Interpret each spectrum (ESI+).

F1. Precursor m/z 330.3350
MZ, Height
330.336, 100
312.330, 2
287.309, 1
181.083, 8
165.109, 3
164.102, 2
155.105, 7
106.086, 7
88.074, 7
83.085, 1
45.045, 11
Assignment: Ion formula probably C20H44NO2+.

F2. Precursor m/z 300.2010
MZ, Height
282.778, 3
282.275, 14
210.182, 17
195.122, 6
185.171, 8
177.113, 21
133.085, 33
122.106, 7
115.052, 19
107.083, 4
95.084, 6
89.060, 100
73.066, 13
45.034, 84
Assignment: Likely Hexaethylene glycol, OCCOCCOCCOCCOCCOCCO (C12H26O7, [M+NH4]+). Estimated probability 0.88.
Structure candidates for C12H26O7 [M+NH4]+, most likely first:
0.88 Hexaethylene glycol, OCCOCCOCCOCCOCCOCCO
0.12 not listed
Peak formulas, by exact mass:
45.034: C2H5O+
73.066: C4H9O+
89.060: C4H9O2+ (piece *CCOCCO)
133.085: C6H13O3+ (piece *CCOCCOCCO)
195.122: C8H19O5+ (piece *OCCOCCOCCOCCO)

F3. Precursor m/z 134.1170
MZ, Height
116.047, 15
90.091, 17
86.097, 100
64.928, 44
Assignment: Ion C6H16NO2+, likely [M+H]+ of C6H15NO2; structure open. Estimated probability 0.89.
Peak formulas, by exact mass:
86.097: C5H12N+ (loss of CH4O2)
90.091: C4H12NO+ (loss of C2H4O)

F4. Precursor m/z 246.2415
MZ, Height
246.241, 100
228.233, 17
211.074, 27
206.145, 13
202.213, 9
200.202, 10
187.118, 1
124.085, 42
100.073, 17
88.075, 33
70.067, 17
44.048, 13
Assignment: Ion formula probably C14H32NO2+.

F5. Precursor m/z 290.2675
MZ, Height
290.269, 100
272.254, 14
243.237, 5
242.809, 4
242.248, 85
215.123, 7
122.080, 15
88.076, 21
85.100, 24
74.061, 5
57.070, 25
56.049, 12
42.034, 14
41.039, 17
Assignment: Tentatively N,N-bis(2-hydroxyethyl)dodecan-1-amine oxide, CCCCCCCCCCCC[N+]([O-])(CCO)CCO or a related isomer (C16H35NO3, [M+H]+). Class: Organonitrogen compounds. Estimated probability 0.57.
Structure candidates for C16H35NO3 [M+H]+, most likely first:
0.57 N,N-bis(2-hydroxyethyl)dodecan-1-amine oxide, CCCCCCCCCCCC[N+]([O-])(CCO)CCO
0.43 not listed
Peak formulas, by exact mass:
41.039: C3H5+
42.034: C2H4N+
56.049: C3H6N+
57.070: C4H9+
74.061: C3H8NO+
85.100: C6H13+
88.076: C4H10NO+
122.080: C4H12NO3+
242.248: C15H32NO+ (loss of CH4O2)
290.269: C16H36NO3+ precursor

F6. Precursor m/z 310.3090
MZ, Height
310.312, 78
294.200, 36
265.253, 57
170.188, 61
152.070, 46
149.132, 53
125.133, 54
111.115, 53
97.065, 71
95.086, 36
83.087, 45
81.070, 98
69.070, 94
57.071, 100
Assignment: Ion C20H40NO+, likely [M+H]+ of C20H39NO; structure open. Estimated probability 0.78.
Peak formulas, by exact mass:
57.071: C4H9+
69.070: C5H9+
81.070: C6H9+
83.087: C6H11+
95.086: C7H11+
97.065: C6H9O+
125.133: C9H17+
149.132: C11H17+
170.188: C11H24N+
265.253: C18H33O+ (loss of C2H7N)
310.312: C20H40NO+ precursor

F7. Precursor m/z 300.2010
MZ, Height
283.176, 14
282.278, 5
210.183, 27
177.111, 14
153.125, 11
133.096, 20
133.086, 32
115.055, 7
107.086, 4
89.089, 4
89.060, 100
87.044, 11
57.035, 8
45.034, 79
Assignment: Likely Hexaethylene glycol, OCCOCCOCCOCCOCCOCCO (C12H26O7, [M+NH4]+). Estimated probability 0.88.
Structure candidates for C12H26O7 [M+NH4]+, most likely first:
0.88 Hexaethylene glycol, OCCOCCOCCOCCOCCOCCO
0.12 not listed
Peak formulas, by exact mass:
45.034: C2H5O+
57.035: C3H5O+
87.044: C4H7O2+
89.060: C4H9O2+ (piece *CCOCCO)
115.055: C9H7+
133.086: C6H13O3+ (piece *CCOCCOCCO)
283.176: C12H27O7+ (loss of NH3)

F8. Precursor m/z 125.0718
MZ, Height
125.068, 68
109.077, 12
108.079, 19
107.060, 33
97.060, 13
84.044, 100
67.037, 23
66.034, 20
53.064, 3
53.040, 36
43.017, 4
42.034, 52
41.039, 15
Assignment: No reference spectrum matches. Formula: undetermined. Small ions: 109.077 C6H9N2+, 84.044 C4H6NO+, 53.040 C4H5+, 42.034 C2H4N+, 41.039 C3H5+.

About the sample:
Organism: Homo sapiens
Instrument: 6545 Q-TOF LC/MS
Title: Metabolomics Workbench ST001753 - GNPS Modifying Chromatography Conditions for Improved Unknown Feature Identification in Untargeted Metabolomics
